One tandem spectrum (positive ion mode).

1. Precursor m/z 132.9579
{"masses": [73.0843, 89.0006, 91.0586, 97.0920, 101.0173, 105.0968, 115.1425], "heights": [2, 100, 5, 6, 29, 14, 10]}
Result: Reads as inorganic or metal-containing ion. This scan alone may not settle the call. tR 7.7 min.

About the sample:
MS platform: LTQ Orbitrap Velos (Thermo Scientific)
This injection: run type: pooled QC
Project: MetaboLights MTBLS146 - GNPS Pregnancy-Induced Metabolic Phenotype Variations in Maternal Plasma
Keywords: Homo sapiens
